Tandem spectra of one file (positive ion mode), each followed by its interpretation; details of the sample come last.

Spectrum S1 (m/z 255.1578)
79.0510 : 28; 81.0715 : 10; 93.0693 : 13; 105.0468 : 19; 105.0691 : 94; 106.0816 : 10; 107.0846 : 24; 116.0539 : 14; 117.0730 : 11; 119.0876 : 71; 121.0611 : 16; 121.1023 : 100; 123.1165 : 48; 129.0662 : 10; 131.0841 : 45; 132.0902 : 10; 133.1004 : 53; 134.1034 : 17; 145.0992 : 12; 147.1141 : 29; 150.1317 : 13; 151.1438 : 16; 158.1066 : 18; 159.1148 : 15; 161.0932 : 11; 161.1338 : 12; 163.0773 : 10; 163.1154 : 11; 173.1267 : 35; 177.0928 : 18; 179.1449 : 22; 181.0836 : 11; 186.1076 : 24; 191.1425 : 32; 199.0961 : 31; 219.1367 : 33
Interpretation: Tentative composition C14H23O4+. Estimated probability 0.53. It comes off at 198 s.
Assigned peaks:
  81.0715 C6H9+ (C8H14O4 lost)
  93.0693 C7H9+ (C7H14O4 lost)
  105.0691 C8H9+ (C6H14O4 lost)
  107.0846 C8H11+ (C6H12O4 lost)
  121.1023 C9H13+ (C5H10O4 lost)
  123.1165 C9H15+ (C5H8O4 lost)
  131.0841 C10H11+ (C4H12O4 lost)
  133.1004 C10H13+ (C4H10O4 lost)
  161.1338 C12H17+ (C2H6O4 lost)
  177.0928 C11H13O2+ (C3H10O2 lost)
  179.1449 C12H19O+ (C2H4O3 lost)
  191.1425 C13H19O+ (CH2O2 + H2O lost)
  199.0961 C10H15O4+ (C4H8 lost)
  219.1367 C14H19O2+ (2 H2O lost)

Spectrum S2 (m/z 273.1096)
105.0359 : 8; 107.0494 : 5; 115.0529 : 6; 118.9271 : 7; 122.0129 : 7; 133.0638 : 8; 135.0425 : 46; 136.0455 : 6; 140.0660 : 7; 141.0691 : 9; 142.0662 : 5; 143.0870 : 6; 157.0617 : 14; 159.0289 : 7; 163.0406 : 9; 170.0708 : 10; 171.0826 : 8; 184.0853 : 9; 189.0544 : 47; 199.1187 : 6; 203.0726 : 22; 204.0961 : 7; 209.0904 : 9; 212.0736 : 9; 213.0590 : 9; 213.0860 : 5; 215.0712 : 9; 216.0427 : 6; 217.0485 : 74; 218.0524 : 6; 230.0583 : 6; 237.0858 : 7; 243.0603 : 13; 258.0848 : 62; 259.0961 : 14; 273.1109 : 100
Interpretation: Likely formula C16H16O4 ([M+H]+, ion C16H17O4+). A better scan would help confirm this. Estimated probability 0.76. It comes off at 187 s.
Assigned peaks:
  107.0494 C7H7O+ (C9H10O3 lost)
  115.0529 C9H7+ (C7H10O4 lost)
  133.0638 C9H9O+ (C7H8O3 lost)
  135.0425 C8H7O2+ (C8H10O2 lost)
  141.0691 C11H9+ (C5H8O4 lost)
  143.0870 C11H11+ (C5H6O4 lost)
  163.0406 C9H7O3+ (C7H10O lost)
  189.0544 C11H9O3+ (C5H8O lost)
  203.0726 C12H11O3+ (C4H6O lost)
  215.0712 C13H11O3+ (C3H6O lost)
  217.0485 C12H9O4+ (C4H8 lost)
  259.0961 C15H15O4+ (CH2 lost)
  273.1109 C16H17O4+ precursor

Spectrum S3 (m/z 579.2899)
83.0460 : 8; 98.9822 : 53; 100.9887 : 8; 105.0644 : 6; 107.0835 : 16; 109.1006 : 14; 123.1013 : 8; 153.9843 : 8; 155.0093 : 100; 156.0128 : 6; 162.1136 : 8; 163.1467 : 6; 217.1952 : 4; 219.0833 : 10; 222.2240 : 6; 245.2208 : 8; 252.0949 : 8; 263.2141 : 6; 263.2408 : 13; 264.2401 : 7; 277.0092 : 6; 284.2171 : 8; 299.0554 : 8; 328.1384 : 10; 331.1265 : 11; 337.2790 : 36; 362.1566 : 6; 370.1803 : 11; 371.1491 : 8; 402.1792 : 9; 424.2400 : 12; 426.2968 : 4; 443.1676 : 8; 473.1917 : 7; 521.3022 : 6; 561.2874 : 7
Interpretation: Tentative composition C27H48O11P+. Another ion of the same compound would help confirm this. It comes off at 215 s.

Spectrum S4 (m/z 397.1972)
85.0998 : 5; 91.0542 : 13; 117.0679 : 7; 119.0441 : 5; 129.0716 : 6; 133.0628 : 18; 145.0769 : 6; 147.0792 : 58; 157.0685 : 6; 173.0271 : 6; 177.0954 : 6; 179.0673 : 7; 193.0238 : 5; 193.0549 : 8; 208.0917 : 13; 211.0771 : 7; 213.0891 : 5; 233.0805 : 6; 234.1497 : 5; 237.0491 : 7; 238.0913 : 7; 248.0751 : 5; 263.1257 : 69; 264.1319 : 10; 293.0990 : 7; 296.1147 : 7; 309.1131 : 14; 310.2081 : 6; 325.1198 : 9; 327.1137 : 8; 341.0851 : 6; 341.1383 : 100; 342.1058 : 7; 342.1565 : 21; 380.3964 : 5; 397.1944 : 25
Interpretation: [M+H]+ of C24H28O5; best candidate, uncertain: COc1ccc(C=CC(=O)c2c(OC)cc(OC)c(CC=C(C)C)c2OC)cc1. Estimated probability 0.51. It comes off at 287 s.
Chance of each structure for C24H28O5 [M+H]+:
  COc1ccc(C=CC(=O)c2c(OC)cc(OC)c(CC=C(C)C)c2OC)cc1 (51%)
  other (49%)
Assigned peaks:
  85.0998 C6H13+
  91.0542 C7H7+
  129.0716 C10H9+
  147.0792 C10H11O+
  211.0771 C14H11O2+ (C10H18O3 lost)
  213.0891 C14H13O2+ (C10H16O3 lost)
  233.0805 C13H13O4+ (C11H16O lost)
  263.1257 C15H19O4+ (C9H10O lost)
  309.1131 C19H17O4+ (C5H12O lost)
  341.1383 C20H21O5+ (C4H8 lost)

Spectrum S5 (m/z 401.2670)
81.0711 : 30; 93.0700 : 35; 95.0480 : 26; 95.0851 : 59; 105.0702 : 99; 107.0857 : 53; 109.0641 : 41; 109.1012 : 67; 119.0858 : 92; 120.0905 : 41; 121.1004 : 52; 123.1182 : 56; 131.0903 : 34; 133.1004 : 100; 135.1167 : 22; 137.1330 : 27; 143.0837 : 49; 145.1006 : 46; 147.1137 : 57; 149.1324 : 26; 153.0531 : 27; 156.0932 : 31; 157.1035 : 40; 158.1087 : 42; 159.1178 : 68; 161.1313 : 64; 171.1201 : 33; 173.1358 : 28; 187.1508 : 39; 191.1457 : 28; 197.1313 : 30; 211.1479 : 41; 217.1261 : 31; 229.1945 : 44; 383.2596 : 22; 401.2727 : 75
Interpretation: Tentative composition C25H37O4+. Estimated probability 0.82. It comes off at 195 s.
Assigned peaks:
  81.0711 C6H9+
  93.0700 C7H9+
  95.0480 C6H7O+
  95.0851 C7H11+
  105.0702 C8H9+
  107.0857 C8H11+
  109.0641 C7H9O+
  109.1012 C8H13+
  119.0858 C9H11+
  121.1004 C9H13+
  123.1182 C9H15+
  133.1004 C10H13+
  135.1167 C10H15+
  137.1330 C10H17+
  143.0837 C11H11+
  145.1006 C11H13+
  149.1324 C11H17+
  153.0531 C8H9O3+
  159.1178 C12H15+
  161.1313 C12H17+
  197.1313 C15H17+
  211.1479 C16H19+ (C9H18O4 lost)
  229.1945 C17H25+ (C8H12O4 lost)
  383.2596 C25H35O3+ (H2O lost)
  401.2727 C25H37O4+ precursor

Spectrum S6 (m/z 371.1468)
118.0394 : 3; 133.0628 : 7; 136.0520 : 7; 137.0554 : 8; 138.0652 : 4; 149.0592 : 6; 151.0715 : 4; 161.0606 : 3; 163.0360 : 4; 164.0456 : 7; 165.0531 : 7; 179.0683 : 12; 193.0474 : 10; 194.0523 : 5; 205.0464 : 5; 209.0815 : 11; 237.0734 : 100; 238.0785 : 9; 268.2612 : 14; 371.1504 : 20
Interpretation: Tentative composition C21H23O6+. A better scan would help confirm this. Estimated probability 0.53. It comes off at 204 s.
Assigned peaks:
  149.0592 C9H9O2+
  165.0531 C9H9O3+
  179.0683 C10H11O3+ (C11H12O3 lost)
  193.0474 C10H9O4+ (C11H14O2 lost)
  209.0815 C11H13O4+ (C10H10O2 lost)
  237.0734 C12H13O5+ (C9H10O lost)
  371.1504 C21H23O6+ precursor

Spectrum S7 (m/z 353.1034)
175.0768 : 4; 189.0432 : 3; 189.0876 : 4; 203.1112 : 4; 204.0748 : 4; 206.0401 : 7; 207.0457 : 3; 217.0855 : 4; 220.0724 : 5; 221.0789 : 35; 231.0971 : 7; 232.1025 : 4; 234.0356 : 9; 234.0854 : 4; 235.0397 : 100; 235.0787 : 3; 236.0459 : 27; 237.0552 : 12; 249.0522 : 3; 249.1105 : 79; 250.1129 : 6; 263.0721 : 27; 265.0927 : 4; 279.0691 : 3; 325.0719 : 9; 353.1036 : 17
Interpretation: [M+H]+ of C20H16O6; a weak lead is COc1cccc2c1C(=O)c1c(O)cc3c(c1C2=O)C(=O)CC(C)(O)C3 or something close to it. A better scan would help confirm this. Estimated probability 0.67. It comes off at 152 s.
Chance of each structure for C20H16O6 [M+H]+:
  COc1cccc2c1C(=O)c1c(O)cc3c(c1C2=O)C(=O)CC(C)(O)C3 (33%)
  other (67%)
Assigned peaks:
  175.0768 C11H11O2+ (C9H6O4 lost)
  217.0855 C13H13O3+ (C7H4O3 lost)
  221.0789 C12H13O4+ (C8H4O2 lost)
  237.0552 C15H9O3+ (C5H8O3 lost)
  263.0721 C17H11O3+ (C3H6O3 lost)
  325.0719 C18H13O6+ (C2H4 lost)
  353.1036 C20H17O6+ precursor

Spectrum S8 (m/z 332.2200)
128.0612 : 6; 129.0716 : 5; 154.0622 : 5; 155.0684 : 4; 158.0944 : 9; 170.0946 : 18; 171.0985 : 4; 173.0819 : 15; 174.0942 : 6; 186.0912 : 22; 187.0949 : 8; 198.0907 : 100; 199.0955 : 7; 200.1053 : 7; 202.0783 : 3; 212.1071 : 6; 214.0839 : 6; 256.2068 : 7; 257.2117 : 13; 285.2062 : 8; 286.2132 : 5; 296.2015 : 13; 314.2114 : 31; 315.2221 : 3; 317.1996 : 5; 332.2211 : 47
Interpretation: Tentative composition C20H30NO3+. It comes off at 219 s.

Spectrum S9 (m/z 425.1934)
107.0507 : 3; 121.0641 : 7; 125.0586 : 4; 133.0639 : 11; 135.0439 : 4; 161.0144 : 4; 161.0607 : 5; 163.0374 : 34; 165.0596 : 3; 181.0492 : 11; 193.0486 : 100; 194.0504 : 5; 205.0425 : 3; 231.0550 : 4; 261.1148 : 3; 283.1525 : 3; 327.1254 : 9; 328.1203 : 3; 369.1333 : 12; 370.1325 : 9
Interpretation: Tentative composition C25H29O6+. A better scan would help confirm this. Estimated probability 0.80. It comes off at 243 s.
Assigned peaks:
  121.0641 C8H9O+
  133.0639 C9H9O+
  161.0607 C10H9O2+
  163.0374 C9H7O3+
  181.0492 C9H9O4+
  193.0486 C10H9O4+
  327.1254 C19H19O5+ (C6H10O lost)
  369.1333 C21H21O6+ (C4H8 lost)

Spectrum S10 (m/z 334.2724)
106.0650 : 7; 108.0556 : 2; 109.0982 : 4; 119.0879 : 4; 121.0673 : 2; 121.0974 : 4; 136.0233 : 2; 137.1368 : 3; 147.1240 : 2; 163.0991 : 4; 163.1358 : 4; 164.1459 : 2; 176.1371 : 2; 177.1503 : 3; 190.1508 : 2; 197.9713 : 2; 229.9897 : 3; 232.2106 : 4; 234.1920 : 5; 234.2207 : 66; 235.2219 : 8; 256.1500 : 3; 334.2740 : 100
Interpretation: [M+H]+ of C21H35NO2; a weak lead is CCC(C)CC(C)C=CCCC(O)C(Cc1ccc(O)cc1)NC or something close to it. A better scan would help confirm this. Estimated probability 0.63. It comes off at 186 s.
Chance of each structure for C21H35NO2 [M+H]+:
  CCC(C)CC(C)C=CCCC(O)C(Cc1ccc(O)cc1)NC (63%)
  other (37%)
Assigned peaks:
  106.0650 C7H8N+
  234.2207 C16H28N+ (C5H8O2 lost)
  334.2740 C21H36NO2+ precursor

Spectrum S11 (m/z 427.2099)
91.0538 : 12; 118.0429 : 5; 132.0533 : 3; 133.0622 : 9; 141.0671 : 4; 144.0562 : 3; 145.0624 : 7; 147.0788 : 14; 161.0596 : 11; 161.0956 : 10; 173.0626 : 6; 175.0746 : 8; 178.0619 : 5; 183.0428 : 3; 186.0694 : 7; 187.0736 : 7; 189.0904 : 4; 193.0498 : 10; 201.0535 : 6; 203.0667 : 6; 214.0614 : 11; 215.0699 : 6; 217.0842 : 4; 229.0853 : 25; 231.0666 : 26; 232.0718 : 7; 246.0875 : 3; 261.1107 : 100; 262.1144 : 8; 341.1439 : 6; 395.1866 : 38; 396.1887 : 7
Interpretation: Tentative composition C25H31O6+. A better scan would help confirm this. Estimated probability 0.64. It comes off at 238 s.
Assigned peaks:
  91.0538 C7H7+
  147.0788 C10H11O+
  161.0596 C10H9O2+
  161.0956 C11H13O+
  175.0746 C11H11O2+
  187.0736 C12H11O2+
  193.0498 C10H9O4+
  201.0535 C12H9O3+
  215.0699 C13H11O3+
  229.0853 C14H13O3+ (C11H18O3 lost)
  231.0666 C13H11O4+ (C12H20O2 lost)
  261.1107 C15H17O4+ (C10H14O2 lost)
  395.1866 C24H27O5+ (CH4O lost)

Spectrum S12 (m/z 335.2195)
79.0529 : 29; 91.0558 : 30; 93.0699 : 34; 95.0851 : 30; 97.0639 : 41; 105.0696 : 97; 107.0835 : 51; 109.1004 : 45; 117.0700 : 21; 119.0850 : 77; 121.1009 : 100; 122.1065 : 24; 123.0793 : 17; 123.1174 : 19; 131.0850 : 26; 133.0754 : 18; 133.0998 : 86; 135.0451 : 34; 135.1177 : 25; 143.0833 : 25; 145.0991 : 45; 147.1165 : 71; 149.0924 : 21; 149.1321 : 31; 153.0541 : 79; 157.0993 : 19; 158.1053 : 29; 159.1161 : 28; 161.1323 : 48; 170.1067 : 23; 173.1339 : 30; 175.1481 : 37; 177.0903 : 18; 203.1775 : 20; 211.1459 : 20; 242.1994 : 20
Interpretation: Likely formula C20H30O4 ([M+H]+, ion C20H31O4+). Estimated probability 0.76. It comes off at 197 s.
Assigned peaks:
  79.0529 C6H7+
  91.0558 C7H7+
  93.0699 C7H9+
  95.0851 C7H11+
  97.0639 C6H9O+
  105.0696 C8H9+
  109.1004 C8H13+
  117.0700 C9H9+
  119.0850 C9H11+
  121.1009 C9H13+
  123.0793 C8H11O+
  123.1174 C9H15+
  131.0850 C10H11+
  133.0998 C10H13+
  135.0451 C8H7O2+
  135.1177 C10H15+
  147.1165 C11H15+ (C9H16O4 lost)
  149.1321 C11H17+ (C9H14O4 lost)
  153.0541 C8H9O3+ (C12H22O lost)
  157.0993 C12H13+ (C8H18O4 lost)
  159.1161 C12H15+ (C8H16O4 lost)
  161.1323 C12H17+ (C8H14O4 lost)
  173.1339 C13H17+ (C7H14O4 lost)
  175.1481 C13H19+ (C7H12O4 lost)
  177.0903 C11H13O2+ (C9H18O2 lost)
  203.1775 C15H23+ (C5H8O4 lost)

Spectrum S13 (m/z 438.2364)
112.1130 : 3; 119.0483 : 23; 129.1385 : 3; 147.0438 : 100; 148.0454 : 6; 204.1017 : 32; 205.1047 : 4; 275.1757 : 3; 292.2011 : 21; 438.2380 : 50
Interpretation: Likely Dicoumaroyl Spermidine, O=C(C=Cc1ccc(O)cc1)NCCCCNCCCNC(=O)C=Cc1ccc(O)cc1 (C25H31N3O4, [M+H]+). Likely class: Benzene and substituted derivatives. Estimated probability 0.72. It comes off at 124 s.
Chance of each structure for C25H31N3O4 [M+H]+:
  Dicoumaroyl Spermidine, O=C(C=Cc1ccc(O)cc1)NCCCCNCCCNC(=O)C=Cc1ccc(O)cc1 (72%)
  O=C1CC(c2ccc(O)cc2)NCCCN(C(=O)C=Cc2ccc(O)cc2)CCCCN1 (7%)
  other (21%)
Assigned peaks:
  119.0483 C8H7O+ (piece *C=Cc1ccc(O)cc1)
  147.0438 C9H7O2+ coumaroyl acylium
  204.1017 C12H14NO2+ (piece *CCCNC(=O)C=Cc1ccc(O)cc1)
  292.2011 C16H26N3O2+ (C9H6O2 lost)
  438.2380 C25H32N3O4+ precursor

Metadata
Mass spectrometer: Maxis II HD Bruker q-TOF
Study design: A spectral library of natural product standards from the NIH NGC collection, analysed by untargeted LC-MS/MS in positive ionization mode. Each run is a pooled well of pure compounds from a 96-well plate, so there are no experimental groups to compare.
Material: 4,8-dihydroxy-6-methoxy-3-methyl-3,4-dihydroisochromen-1-one
Run type: standard
Data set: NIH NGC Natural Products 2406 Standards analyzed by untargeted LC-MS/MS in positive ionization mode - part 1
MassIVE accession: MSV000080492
